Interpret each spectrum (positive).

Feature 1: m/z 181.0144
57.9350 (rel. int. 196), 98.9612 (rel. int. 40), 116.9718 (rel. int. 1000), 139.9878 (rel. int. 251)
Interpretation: Likely inorganic or metal-containing ion. (p = 0.80). Retention 6.8 min.

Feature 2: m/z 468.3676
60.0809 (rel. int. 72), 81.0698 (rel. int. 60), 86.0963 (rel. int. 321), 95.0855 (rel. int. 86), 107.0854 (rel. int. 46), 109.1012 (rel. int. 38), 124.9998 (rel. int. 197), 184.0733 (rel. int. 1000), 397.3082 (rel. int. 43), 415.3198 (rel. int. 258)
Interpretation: By mass alone: 95.0855 C7H11+, 86.0963 C5H12N+, 81.0698 C6H9+, 60.0809 C3H10N+. Retention 6.8 min.

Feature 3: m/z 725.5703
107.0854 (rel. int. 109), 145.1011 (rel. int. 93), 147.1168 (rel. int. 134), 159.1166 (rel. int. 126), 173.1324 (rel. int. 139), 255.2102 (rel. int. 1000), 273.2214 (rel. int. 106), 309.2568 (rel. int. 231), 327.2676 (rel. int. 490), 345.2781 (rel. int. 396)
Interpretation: Best ion formula, uncertain: C46H77O6+. Likely class: Steroids and steroid derivatives. (p = 0.88). Retention 6.9 min.
Annotated peaks: 345.2781: C23H37O2+; 327.2676: C23H35O+; 309.2568: C23H33+; 273.2214: C19H29O+; 255.2102: C19H27+; 173.1324: C13H17+; 159.1166: C12H15+; 147.1168: C11H15+; 145.1011: C11H13+; 107.0854: C8H11+

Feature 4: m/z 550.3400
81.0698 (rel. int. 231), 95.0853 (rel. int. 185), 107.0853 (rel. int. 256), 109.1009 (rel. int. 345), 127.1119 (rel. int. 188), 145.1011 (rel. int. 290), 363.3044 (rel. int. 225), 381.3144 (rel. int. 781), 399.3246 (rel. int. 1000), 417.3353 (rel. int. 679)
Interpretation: Ion formula C27H52NO8S+; adduct and structure open. Likely class: Steroids and steroid derivatives. (p = 0.99). Retention 6.9 min.
Annotated peaks: 145.1011: C11H13+; 127.1119: C8H15O+; 109.1009: C8H13+; 107.0853: C8H11+; 95.0853: C7H11+; 81.0698: C6H9+

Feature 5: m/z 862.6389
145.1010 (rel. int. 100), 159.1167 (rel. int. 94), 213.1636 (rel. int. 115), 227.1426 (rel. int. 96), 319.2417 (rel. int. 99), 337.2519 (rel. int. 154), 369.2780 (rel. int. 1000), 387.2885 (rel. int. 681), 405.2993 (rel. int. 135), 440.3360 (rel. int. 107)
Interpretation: Tentatively Cholic Acid, Methyl Ester, COC(=O)CCC(C)C1CCC2C3C(O)CC4CC(O)CCC4(C)C3CC(O)C12C or a related isomer (C25H42O5, [2M+NH4]+). Likely class: Steroids and steroid derivatives. This ion alone may not settle the call. (p = 0.61). Retention 6.9 min.
Annotated peaks: 440.3360: C25H46NO5+; 405.2993: C25H41O4+; 387.2885: C25H39O3+; 369.2780: C25H37O2+; 337.2519: C24H33O+; 319.2417: C24H31+; 227.1426: C16H19O+; 213.1636: C16H21+; 159.1167: C12H15+; 145.1010: C11H13+

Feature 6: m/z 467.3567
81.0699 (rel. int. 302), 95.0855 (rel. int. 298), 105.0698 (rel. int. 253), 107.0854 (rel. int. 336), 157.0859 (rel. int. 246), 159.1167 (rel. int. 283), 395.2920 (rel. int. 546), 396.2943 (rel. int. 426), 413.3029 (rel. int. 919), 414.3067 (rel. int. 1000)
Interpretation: Best ion formula, uncertain: C27H48NO5+. The selected precursor is its M+1 isotope peak. (p = 0.70). Retention 7.0 min.

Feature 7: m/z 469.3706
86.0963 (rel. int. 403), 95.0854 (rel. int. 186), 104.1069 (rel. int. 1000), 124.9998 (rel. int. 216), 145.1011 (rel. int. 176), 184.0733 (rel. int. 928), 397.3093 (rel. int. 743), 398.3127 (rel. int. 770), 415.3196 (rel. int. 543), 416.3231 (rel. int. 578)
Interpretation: By mass alone: 145.1011 C11H13+, 104.1069 C5H14NO+, 95.0854 C7H11+, 86.0963 C5H12N+. Possible markers: 104.1069 (choline). Retention 7.0 min.

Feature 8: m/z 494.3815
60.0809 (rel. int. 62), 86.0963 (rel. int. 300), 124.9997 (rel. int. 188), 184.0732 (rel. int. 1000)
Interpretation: By mass alone: 86.0963 C5H12N+, 60.0809 C3H10N+. Tentative formulas, best first: C27H53NNaO5+ 0.11. Retention 7.0 min.

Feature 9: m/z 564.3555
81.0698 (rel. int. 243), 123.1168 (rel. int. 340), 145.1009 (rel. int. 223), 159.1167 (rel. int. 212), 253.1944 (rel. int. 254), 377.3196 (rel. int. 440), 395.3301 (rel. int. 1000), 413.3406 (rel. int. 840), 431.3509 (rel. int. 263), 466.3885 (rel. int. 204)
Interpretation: Ion formula C28H54NO8S+; adduct and structure open. Likely class: Steroids and steroid derivatives. (p = 0.94). Retention 7.0 min.
Annotated peaks: 466.3885: C28H52NO4+ loss of H2O4S; 253.1944: C19H25+; 159.1167: C12H15+; 145.1009: C11H13+; 123.1168: C9H15+; 81.0698: C6H9+

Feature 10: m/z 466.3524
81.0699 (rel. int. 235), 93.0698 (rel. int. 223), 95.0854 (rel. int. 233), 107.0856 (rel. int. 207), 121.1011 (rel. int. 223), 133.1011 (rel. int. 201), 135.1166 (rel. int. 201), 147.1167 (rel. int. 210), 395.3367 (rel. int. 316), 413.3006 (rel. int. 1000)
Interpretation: Likely formula C27H44O5 ([M+NH4]+, ion C27H48NO5+). Likely class: Steroids and steroid derivatives. (p = 0.94). Retention 7.0 min.
Annotated peaks: 147.1167: C11H15+; 135.1166: C10H15+; 133.1011: C10H13+; 121.1011: C9H13+; 107.0856: C8H11+; 95.0854: C7H11+; 93.0698: C7H9+; 81.0699: C6H9+

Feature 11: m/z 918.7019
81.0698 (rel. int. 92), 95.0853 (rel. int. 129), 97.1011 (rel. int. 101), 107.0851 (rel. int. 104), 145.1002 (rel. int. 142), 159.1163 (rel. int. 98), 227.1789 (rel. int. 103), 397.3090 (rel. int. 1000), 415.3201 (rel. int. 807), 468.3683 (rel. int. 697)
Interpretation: Best ion formula, uncertain: C54H96NO10+. Likely class: Steroids and steroid derivatives. This ion alone may not settle the call. (p = 0.89). Retention 7.0 min.
Annotated peaks: 468.3683: C27H50NO5+; 415.3201: C27H43O3+; 397.3090: C27H41O2+; 227.1789: C17H23+; 159.1163: C12H15+; 145.1002: C11H13+; 107.0851: C8H11+; 97.1011: C7H13+; 95.0853: C7H11+; 81.0698: C6H9+

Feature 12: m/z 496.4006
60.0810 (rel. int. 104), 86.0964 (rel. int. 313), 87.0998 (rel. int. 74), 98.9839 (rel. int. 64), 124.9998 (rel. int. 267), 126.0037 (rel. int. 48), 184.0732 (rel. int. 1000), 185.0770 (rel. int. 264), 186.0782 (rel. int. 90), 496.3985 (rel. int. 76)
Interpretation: By mass alone: 86.0964 C5H12N+, 60.0810 C3H10N+. Retention 7.0 min.

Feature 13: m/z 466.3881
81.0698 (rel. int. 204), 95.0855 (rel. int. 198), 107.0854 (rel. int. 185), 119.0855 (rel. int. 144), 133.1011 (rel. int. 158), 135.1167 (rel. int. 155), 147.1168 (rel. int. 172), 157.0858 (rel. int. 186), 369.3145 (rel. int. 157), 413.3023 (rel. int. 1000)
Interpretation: Ion formula C28H52NO4+; adduct and structure open. Likely class: Steroids and steroid derivatives. This scan alone may not settle the call. (p = 0.97). Retention 7.1 min.
Annotated peaks: 369.3145: C26H41O+ loss of C2H11NO3; 157.0858: C8H13O3+; 147.1168: C11H15+; 135.1167: C10H15+; 133.1011: C10H13+; 119.0855: C9H11+; 107.0854: C8H11+; 95.0855: C7H11+; 81.0698: C6H9+

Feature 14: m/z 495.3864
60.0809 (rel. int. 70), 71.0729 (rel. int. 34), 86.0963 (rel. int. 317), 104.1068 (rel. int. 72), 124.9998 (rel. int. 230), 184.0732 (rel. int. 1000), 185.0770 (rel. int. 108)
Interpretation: By mass alone: 104.1068 C5H14NO+, 86.0963 C5H12N+, 60.0809 C3H10N+. Retention 7.1 min.

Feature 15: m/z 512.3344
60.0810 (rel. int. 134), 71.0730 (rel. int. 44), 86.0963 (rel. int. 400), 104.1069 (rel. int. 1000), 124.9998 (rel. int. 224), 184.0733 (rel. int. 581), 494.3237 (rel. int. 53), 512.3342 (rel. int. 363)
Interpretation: Tentatively the lipid LPC 16:0;O (C24H50NO8P, [M+H]+). (p = 0.98). Retention 7.1 min.
Annotated peaks: 512.3342: C24H51NO8P+ (precursor); 494.3237: C24H49NO7P+ loss of H2O; 184.0733: C5H15NO4P+; 124.9998: C2H6O4P+; 104.1069: C5H14NO+; 86.0963: C5H12N+; 60.0810: C3H10N+

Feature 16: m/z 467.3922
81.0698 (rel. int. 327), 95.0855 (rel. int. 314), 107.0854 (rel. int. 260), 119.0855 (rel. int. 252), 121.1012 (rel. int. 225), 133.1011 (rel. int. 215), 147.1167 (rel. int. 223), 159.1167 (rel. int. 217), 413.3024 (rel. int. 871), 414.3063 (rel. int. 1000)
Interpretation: Likely formula C28H48O4 ([M+NH4]+, ion C28H52NO4+). Likely class: Steroids and steroid derivatives. The selected precursor is its M+1 isotope peak. (p = 0.71). Retention 7.1 min.

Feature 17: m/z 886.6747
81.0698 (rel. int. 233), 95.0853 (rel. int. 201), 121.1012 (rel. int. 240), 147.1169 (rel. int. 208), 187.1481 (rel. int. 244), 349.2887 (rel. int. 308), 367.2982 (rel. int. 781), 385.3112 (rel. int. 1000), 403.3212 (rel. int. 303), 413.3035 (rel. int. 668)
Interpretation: By mass alone: 147.1169 C11H15+, 121.1012 C9H13+, 95.0853 C7H11+, 81.0698 C6H9+. Retention 7.1 min.

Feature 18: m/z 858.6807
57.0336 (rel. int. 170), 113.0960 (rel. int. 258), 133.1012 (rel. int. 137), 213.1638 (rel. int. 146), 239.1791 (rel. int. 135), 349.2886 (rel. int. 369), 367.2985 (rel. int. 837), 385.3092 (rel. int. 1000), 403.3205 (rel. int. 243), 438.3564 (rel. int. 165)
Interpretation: Tentatively CCC(=O)CCC(C)C1CCC2C3C(O)CC4CC(O)CCC4(C)C3CC(O)C12C or a related isomer (C26H44O4, [2M+NH4]+). Likely class: Steroids and steroid derivatives. This ion alone may not settle the call. (p = 0.50). Retention 7.1 min.
Annotated peaks: 438.3564: C26H48NO4+; 403.3205: C26H43O3+; 385.3092: C26H41O2+; 367.2985: C26H39O+; 349.2886: C26H37+; 239.1791: C18H23+; 213.1638: C16H21+; 133.1012: C10H13+; 113.0960: C7H13O+; 57.0336: C3H5O+

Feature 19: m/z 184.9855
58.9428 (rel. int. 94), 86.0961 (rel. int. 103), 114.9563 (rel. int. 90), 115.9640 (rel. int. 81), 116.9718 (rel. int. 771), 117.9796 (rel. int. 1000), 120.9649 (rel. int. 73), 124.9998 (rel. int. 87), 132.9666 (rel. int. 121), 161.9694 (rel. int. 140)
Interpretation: Likely inorganic or metal-containing ion. (p = 0.80). Retention 7.1 min.

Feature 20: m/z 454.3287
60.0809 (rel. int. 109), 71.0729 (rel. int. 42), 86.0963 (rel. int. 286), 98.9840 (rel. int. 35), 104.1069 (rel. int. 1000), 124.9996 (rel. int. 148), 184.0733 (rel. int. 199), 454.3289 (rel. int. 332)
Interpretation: Likely the lipid LPC O-14:0 (C22H48NO6P, [M+H]+). (p = 0.81). Retention 7.1 min.
Annotated peaks: 454.3289: C22H49NO6P+ (precursor); 184.0733: C5H15NO4P+; 124.9996: C2H6O4P+; 104.1069: C5H14NO+; 86.0963: C5H12N+; 60.0809: C3H10N+

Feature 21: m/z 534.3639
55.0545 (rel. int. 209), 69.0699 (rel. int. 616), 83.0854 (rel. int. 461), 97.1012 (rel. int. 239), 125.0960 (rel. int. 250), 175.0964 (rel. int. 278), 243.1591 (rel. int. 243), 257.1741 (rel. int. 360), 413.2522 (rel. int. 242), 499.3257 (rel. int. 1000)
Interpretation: Best ion formula, uncertain: C27H52NO9+. (p = 0.54). Retention 7.2 min.
Annotated peaks: 499.3257: C27H47O8+ loss of H2O + NH3; 257.1741: C14H25O4+; 243.1591: C13H23O4+; 175.0964: C8H15O4+; 125.0960: C8H13O+; 97.1012: C7H13+; 83.0854: C6H11+; 69.0699: C5H9+; 55.0545: C4H7+

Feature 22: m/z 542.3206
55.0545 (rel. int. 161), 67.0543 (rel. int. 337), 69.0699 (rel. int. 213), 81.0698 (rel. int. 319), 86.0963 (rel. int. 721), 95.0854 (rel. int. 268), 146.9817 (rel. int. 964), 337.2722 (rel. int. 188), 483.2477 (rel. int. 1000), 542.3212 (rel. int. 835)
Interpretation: Likely the lipid LPC 18:2 (C26H50NO7P, [M+Na]+). (p = 0.85). Retention 7.2 min.
Annotated peaks: 542.3212: C26H50NNaO7P+ (precursor); 483.2477: C23H41NaO7P+ loss of C3H9N; 146.9817: C2H5NaO4P+; 95.0854: C7H11+; 86.0963: C5H12N+; 81.0698: C6H9+; 69.0699: C5H9+; 67.0543: C5H7+; 55.0545: C4H7+

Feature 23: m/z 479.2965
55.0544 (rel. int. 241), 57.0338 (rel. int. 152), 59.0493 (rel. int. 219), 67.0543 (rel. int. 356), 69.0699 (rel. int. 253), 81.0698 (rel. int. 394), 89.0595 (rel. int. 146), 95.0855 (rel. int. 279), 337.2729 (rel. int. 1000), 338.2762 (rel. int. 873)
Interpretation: Ion formula C23H45NO7P+; adduct and structure open. Likely class: Glycerophospholipids. The selected precursor is its M+1 isotope peak. (p = 0.97). Retention 7.2 min.

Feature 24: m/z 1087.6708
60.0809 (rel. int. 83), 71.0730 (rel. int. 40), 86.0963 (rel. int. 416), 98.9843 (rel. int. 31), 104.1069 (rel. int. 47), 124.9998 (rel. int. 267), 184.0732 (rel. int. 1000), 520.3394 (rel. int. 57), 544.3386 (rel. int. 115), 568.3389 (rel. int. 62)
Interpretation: Best ion formula, uncertain: C56H101N2O14P2+. This scan alone may not settle the call. (p = 0.83). Retention 7.2 min.
Annotated peaks: 184.0732: C5H15NO4P+; 124.9998: C2H6O4P+; 104.1069: C5H14NO+; 86.0963: C5H12N+; 60.0809: C3H10N+

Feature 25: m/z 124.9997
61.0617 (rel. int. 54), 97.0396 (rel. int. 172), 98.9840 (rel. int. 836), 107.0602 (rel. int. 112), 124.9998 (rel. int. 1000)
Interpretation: Best ion formula, uncertain: C2H6O4P+. May be an in-source fragment. (p = 0.65). Retention 7.2 min.
Annotated peaks: 124.9998: C2H6O4P+ (precursor); 98.9840: H4O4P+ loss of C2H2

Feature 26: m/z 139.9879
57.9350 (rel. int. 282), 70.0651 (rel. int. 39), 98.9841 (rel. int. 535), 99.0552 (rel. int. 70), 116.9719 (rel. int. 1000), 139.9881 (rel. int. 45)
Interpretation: Likely inorganic or metal-containing ion. (p = 0.80). Retention 7.2 min.

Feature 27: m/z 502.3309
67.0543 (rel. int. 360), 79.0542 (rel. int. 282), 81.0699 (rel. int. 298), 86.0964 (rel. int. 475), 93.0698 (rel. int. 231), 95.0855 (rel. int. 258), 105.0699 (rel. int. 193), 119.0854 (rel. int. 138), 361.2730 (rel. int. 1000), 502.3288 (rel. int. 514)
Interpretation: Tentative formulas, best first: C33H44NO3+ 0.62. Under C33H44NO3+: main product ions: 361.2730 C23H37O3+, 119.0854 C9H11+, 105.0699 C8H9+, 95.0855 C7H11+, 93.0698 C7H9+, 86.0964 C5H12N+, 81.0699 C6H9+, 79.0542 C6H7+, 67.0543 C5H7+. Retention 7.2 min.

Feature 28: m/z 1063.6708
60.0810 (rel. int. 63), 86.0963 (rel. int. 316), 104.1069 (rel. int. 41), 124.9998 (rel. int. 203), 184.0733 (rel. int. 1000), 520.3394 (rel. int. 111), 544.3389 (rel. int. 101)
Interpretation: Tentatively the lipid LPC 19:3 (C27H50NO7P, [2M+H]+). This ion alone may not settle the call. (p = 0.59). Retention 7.2 min.
Annotated peaks: 184.0733: C5H15NO4P+; 124.9998: C2H6O4P+; 104.1069: C5H14NO+; 86.0963: C5H12N+; 60.0810: C3H10N+

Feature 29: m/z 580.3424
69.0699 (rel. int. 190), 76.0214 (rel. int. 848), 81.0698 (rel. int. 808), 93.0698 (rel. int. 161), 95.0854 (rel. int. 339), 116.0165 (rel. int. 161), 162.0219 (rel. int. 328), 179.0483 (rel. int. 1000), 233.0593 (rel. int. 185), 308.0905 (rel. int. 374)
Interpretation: Likely formula C30H49N3O6S ([M+H]+, ion C30H50N3O6S+). Likely class: Carboxylic acids and derivatives. (p = 0.88). Retention 7.2 min.
Annotated peaks: 162.0219: C5H8NO3S+; 116.0165: C4H6NOS+; 95.0854: C7H11+; 93.0698: C7H9+; 81.0698: C6H9+; 76.0214: C2H6NS+; 69.0699: C5H9+
Possible structures for C30H49N3O6S [M+H]+ (probability): CC(C)=CCCC(C)=CCCC(C)=CCCC(C)=CCSCC(NC(=O)CCC(N)C(=O)O)C(=O)NCC(=O)O (0.47); CC(C)=CCCC(C)=CCCC(C)=CCCC(C)=CCNC(CCC(=O)NC(CS)C(=O)NCC(=O)O)C(=O)O (0.14); something else (0.39)

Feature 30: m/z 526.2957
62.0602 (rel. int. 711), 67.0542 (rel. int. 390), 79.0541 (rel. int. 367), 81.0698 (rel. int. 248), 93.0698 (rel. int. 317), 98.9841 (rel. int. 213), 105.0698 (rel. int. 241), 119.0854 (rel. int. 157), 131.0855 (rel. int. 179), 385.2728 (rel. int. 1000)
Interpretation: By mass alone: 131.0855 C10H11+, 119.0854 C9H11+, 105.0698 C8H9+, 93.0698 C7H9+, 81.0698 C6H9+, 79.0541 C6H7+, 67.0542 C5H7+, 62.0602 C2H8NO+. Tentative formulas, best first: C34H40NO4+ 0.42. Retention 7.3 min.

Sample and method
Species: Mus musculus
Acquired on: Q Exactive
Material: blood serum
Extract: 70% methanol
Study: BAAT knockout mouse metabolome
